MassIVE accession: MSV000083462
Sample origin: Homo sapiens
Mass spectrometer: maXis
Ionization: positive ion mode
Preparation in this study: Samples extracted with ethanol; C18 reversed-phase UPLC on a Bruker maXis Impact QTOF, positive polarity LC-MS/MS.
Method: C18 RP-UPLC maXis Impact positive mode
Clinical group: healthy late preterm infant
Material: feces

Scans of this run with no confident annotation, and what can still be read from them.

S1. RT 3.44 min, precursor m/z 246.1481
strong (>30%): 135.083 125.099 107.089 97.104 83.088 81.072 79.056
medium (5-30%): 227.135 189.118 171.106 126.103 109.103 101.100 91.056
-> Small ions: 109.103 C8H13+.

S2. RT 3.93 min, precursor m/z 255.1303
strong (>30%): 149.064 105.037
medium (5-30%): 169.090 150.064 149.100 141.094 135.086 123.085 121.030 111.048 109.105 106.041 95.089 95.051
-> Small ions: 95.051 C6H7O+.

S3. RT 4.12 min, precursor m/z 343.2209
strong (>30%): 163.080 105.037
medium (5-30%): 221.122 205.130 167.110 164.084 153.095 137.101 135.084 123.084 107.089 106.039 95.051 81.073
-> Unknown.

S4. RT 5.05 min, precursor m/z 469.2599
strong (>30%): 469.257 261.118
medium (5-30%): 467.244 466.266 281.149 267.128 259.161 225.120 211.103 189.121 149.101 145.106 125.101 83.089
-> Unknown.

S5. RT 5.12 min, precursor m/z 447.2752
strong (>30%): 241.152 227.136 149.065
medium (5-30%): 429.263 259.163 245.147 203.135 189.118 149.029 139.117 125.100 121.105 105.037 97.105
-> Losses from the precursor: H2O to 429.263.

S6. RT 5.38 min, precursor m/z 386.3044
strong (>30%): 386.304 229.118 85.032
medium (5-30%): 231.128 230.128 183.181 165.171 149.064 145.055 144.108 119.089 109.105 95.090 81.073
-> No confident match or formula.

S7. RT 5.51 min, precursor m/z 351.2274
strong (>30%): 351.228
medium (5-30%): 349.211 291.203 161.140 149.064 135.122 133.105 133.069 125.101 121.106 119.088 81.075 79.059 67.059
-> Composition C17H32N2NaO4+; not identified further. This ion alone may not settle the call.

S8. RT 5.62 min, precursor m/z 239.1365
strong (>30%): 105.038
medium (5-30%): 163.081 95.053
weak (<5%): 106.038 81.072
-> Candidate ion formulas, none certain: C10H18F3N2O+, score 0.11.

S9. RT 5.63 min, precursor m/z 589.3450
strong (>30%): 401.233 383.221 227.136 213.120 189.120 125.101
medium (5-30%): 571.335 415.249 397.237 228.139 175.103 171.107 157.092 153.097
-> Losses from the precursor: H2O to 571.335.

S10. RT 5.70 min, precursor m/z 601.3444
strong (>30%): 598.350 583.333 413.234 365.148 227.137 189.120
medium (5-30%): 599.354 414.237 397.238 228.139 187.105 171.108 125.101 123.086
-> Losses from the precursor: H2O to 583.333.

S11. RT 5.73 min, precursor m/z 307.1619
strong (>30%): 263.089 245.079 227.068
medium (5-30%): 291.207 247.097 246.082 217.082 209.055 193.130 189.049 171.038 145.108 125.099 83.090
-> Losses from the precursor: C6H10O5 to 145.108.

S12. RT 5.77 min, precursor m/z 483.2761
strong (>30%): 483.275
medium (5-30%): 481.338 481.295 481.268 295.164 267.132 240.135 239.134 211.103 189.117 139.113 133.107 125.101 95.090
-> No confident match or formula.

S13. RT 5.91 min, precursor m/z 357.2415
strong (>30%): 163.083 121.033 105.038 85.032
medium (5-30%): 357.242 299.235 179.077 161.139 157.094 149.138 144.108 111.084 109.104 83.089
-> Small ions: 161.139 C6H17N4O+, 149.138 C5H17N4O+.

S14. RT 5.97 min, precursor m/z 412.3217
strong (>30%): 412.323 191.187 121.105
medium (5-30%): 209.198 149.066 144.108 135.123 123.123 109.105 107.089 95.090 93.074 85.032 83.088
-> Not annotated.

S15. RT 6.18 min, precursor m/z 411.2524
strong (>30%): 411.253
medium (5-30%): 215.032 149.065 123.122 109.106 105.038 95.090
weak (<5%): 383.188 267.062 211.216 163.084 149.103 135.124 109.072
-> Best ion formula, uncertain: C19H40O7P+.

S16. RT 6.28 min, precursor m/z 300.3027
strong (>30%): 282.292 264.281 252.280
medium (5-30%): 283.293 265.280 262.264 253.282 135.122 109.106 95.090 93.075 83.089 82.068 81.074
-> Losses from the precursor: H2O to 282.292, 2 H2O to 264.281.

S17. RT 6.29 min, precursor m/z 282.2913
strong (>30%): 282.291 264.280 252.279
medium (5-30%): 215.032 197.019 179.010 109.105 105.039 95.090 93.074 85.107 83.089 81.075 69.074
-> Losses from the precursor: H2O to 264.280, CH2O to 252.279.

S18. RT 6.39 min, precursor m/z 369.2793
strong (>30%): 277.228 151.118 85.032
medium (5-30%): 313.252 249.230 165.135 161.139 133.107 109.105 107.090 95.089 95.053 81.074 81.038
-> Small ions: 161.139 C6H17N4O+.

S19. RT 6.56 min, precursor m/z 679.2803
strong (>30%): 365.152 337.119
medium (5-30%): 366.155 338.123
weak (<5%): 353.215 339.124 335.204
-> Candidate ion formulas, none certain: C30H47O17+, score 0.32.

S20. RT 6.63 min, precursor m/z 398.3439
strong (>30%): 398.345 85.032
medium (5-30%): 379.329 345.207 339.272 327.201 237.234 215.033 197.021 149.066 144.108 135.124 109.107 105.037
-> Losses from the precursor: C3H9N to 339.272.

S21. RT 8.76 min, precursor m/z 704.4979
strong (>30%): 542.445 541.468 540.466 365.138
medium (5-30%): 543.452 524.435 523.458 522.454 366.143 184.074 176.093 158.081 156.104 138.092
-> Losses from the precursor: C6H10O5 to 542.445, C6H12O6 to 524.435.

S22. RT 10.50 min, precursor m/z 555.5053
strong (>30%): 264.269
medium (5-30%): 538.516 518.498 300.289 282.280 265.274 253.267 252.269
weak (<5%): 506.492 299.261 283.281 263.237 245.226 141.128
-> Candidate ion formulas, none certain: C33H67N2O4+, score 0.09.
